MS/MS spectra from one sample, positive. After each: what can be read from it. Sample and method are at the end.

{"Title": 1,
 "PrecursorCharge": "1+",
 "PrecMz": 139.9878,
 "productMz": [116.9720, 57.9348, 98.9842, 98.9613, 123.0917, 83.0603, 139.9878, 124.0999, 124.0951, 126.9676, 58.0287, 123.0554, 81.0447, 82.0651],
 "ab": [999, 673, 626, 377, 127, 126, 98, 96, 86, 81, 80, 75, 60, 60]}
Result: No confident formula. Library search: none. Eluted at 4.0 min. Collision energy 35.

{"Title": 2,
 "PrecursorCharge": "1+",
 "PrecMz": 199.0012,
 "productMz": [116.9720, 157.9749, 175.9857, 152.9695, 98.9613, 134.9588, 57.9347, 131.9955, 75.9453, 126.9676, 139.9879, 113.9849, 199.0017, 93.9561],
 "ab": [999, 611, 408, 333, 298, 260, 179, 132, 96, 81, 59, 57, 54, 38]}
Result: Likely inorganic or metal-containing ion. Eluted at 4.0 min. Collision energy 35.

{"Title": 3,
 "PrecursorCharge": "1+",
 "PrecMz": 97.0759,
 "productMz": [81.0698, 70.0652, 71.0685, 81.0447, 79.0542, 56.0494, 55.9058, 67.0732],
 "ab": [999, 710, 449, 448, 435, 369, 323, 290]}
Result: Tentative composition C5H9N2+. Some main peaks are unassigned, so the spectrum may be mixed. Eluted at 4.0 min. Collision energy 35.

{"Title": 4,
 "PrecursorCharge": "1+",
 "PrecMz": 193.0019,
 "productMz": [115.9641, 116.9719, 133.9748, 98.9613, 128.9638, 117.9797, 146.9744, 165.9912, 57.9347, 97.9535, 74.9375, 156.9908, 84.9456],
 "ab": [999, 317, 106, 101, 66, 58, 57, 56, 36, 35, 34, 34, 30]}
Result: Likely inorganic or metal-containing ion. Eluted at 4.0 min. Collision energy 35.

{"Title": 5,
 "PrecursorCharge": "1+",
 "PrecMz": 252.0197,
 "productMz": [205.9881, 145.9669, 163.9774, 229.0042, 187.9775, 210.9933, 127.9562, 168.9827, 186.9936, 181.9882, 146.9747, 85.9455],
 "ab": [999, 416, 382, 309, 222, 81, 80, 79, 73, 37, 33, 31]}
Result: Likely inorganic or metal-containing ion. Eluted at 4.0 min. Collision energy 35.

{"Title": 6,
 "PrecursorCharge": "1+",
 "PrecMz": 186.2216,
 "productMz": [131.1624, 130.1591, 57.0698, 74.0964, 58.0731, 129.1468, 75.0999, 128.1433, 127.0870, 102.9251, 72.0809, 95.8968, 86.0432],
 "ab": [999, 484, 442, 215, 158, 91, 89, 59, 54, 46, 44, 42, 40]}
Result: The ion is C12H28N+. Some main peaks are unassigned, so the spectrum may be mixed. Eluted at 4.0 min. Collision energy 35.

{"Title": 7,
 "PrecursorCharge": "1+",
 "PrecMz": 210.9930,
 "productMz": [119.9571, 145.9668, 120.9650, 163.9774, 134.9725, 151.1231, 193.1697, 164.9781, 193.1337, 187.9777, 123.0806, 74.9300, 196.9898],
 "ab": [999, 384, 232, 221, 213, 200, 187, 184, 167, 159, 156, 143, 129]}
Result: Likely inorganic or metal-containing ion. Eluted at 4.0 min. Collision energy 35.

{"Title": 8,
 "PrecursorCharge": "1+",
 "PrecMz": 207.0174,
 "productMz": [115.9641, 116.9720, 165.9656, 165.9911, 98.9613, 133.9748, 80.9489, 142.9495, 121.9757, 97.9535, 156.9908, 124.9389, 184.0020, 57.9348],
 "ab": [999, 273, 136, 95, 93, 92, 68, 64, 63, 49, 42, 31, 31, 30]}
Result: Likely inorganic or metal-containing ion. Eluted at 4.0 min. Collision energy 35.

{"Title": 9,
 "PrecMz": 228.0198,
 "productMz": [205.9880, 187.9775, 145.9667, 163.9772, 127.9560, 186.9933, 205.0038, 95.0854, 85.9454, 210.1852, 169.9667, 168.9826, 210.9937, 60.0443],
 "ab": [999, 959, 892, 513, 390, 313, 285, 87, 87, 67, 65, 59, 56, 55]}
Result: Likely inorganic or metal-containing ion. Eluted at 4.1 min. Collision energy 35.

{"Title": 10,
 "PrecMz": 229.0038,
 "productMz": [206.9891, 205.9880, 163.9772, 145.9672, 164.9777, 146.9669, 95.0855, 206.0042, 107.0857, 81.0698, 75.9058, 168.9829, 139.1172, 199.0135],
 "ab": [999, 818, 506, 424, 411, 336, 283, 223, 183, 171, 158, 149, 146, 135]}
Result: Likely inorganic or metal-containing ion. Eluted at 4.1 min. Collision energy 35.

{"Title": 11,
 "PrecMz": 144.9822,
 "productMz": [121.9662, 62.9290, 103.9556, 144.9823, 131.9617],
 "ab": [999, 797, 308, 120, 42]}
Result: Likely inorganic or metal-containing ion. A better scan would help confirm this. Eluted at 4.1 min. Collision energy 35.

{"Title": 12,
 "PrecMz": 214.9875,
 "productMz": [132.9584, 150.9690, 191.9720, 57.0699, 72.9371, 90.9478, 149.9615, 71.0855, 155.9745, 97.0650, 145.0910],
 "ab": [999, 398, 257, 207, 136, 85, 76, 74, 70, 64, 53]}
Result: Likely inorganic or metal-containing ion. Eluted at 4.1 min. Collision energy 35.

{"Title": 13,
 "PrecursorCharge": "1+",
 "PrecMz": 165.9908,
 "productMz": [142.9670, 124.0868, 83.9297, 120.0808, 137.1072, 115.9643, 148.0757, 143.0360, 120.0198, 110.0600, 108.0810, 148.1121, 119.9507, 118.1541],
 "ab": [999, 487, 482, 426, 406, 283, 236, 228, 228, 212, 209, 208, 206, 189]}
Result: No confident formula. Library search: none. Eluted at 4.1 min. Collision energy 35.

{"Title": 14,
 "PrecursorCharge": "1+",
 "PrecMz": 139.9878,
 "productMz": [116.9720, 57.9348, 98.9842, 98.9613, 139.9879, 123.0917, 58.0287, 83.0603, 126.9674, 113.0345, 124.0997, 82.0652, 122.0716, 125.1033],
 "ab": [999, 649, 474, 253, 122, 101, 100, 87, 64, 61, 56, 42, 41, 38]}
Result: No confident formula. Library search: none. Eluted at 4.1 min. Collision energy 35.

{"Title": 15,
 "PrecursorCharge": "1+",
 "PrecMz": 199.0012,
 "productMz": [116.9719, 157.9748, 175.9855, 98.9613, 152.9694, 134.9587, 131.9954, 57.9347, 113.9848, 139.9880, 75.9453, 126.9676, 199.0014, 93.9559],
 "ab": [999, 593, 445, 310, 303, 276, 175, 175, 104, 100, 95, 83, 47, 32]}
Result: Likely inorganic or metal-containing ion. Eluted at 4.1 min. Collision energy 35.

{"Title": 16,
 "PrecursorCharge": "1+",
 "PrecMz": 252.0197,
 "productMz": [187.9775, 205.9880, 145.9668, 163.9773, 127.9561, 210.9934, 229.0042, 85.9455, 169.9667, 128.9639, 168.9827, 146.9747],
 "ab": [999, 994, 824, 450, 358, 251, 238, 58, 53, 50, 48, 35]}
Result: Likely inorganic or metal-containing ion. Eluted at 4.1 min. Collision energy 35.

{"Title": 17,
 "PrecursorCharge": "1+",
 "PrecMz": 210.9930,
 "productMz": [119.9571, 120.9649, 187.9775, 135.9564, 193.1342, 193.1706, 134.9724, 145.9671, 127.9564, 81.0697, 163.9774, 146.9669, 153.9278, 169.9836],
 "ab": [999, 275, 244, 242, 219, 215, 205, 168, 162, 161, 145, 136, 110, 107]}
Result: Likely inorganic or metal-containing ion. Eluted at 4.1 min. Collision energy 35.

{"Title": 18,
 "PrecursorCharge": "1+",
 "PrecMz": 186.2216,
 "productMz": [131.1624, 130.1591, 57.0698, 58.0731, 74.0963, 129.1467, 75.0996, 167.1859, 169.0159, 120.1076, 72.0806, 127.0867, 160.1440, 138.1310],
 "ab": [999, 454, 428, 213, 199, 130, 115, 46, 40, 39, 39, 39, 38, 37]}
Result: The ion is C12H28N+. Some main peaks are unassigned, so the spectrum may be mixed. Eluted at 4.1 min. Collision energy 35.

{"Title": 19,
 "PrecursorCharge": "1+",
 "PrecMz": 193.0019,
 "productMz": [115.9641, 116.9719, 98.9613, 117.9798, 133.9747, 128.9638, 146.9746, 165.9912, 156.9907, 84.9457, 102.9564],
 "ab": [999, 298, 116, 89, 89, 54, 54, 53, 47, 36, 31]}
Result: Likely inorganic or metal-containing ion. Eluted at 4.1 min. Collision energy 35.

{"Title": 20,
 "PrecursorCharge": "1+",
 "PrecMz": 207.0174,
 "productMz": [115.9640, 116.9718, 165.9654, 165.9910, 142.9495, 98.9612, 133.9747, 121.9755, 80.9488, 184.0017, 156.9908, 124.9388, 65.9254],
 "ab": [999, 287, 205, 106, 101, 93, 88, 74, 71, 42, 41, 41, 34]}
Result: Likely inorganic or metal-containing ion. Eluted at 4.1 min. Collision energy 35.

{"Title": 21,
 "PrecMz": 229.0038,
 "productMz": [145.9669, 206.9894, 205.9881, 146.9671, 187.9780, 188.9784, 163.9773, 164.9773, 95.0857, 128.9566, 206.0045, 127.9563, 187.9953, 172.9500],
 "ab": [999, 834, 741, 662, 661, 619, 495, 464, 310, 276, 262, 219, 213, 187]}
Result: Likely inorganic or metal-containing ion. Eluted at 4.1 min. Collision energy 35.

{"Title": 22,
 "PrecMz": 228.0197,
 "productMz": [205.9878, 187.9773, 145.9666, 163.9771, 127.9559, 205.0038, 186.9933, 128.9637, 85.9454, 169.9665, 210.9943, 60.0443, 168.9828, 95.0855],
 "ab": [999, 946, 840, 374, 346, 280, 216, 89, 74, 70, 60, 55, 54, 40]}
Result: Likely inorganic or metal-containing ion. Eluted at 4.1 min. Collision energy 35.

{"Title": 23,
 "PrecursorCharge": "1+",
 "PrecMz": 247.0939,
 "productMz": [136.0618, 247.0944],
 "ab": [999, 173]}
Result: The ion is C10H11N6O2+. A better scan would help confirm this. Eluted at 4.1 min. Collision energy 35.
Peak assignments: m/z 247.0944 C10H11N6O2+ precursor; m/z 136.0618 C5H6N5+
Chance of each structure for C10H10N6O2 [M+H]+: Nc1ncnc2c1ncn2C1CCC(=O)NC1=O (in silico) (8%); O=C1CCC(C(=O)Nc2ncnc3nc[nH]c23)N1 (in silico) (4%); something else (88%)

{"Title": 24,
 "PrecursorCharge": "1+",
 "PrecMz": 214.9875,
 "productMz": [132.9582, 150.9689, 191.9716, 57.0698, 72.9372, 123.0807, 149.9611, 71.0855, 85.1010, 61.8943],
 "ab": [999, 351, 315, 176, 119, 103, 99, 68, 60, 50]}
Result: Likely inorganic or metal-containing ion. Eluted at 4.2 min. Collision energy 35.

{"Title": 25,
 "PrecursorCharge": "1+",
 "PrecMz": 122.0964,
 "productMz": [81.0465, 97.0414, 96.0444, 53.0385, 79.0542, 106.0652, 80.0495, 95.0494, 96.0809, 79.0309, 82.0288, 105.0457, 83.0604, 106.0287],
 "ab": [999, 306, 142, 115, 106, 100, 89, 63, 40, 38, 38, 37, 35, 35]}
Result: The ion is C8H12N+. A better scan would help confirm this. Some main peaks are unassigned, so the spectrum may be mixed. Eluted at 4.2 min. Collision energy 35.

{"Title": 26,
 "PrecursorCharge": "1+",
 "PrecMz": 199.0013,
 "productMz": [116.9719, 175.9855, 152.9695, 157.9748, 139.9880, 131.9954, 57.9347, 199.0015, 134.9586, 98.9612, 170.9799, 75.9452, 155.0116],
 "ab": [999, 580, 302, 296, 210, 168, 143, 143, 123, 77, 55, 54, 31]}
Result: Likely inorganic or metal-containing ion. Eluted at 4.2 min. Collision energy 35.

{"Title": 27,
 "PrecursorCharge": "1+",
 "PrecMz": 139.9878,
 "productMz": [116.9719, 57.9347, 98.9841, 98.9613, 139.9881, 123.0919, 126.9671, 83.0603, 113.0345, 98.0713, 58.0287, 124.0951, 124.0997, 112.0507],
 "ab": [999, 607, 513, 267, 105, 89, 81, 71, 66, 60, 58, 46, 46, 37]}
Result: No confident formula. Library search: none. The spectrum may be mixed. Eluted at 4.2 min. Collision energy 35.

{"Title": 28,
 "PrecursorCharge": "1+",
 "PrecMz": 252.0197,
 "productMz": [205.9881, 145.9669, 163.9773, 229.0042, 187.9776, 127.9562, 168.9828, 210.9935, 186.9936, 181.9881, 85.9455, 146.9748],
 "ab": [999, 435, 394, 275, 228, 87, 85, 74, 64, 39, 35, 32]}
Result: Likely inorganic or metal-containing ion. Eluted at 4.2 min. Collision energy 35.

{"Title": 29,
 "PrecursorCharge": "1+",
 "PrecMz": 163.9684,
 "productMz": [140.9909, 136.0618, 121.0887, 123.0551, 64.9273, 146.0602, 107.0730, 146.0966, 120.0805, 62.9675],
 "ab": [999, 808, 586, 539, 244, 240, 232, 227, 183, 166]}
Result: No confident formula. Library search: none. Eluted at 4.2 min. Collision energy 35.

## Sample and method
Sample origin: Homo sapiens
Mass spectrometer: Thermo Orbitrap Fusion Lumos Tribrid
Method: HILIC positive mode
Material: pre-infusion CD19 CAR-T cells
Clinical group: leukemia
Sample: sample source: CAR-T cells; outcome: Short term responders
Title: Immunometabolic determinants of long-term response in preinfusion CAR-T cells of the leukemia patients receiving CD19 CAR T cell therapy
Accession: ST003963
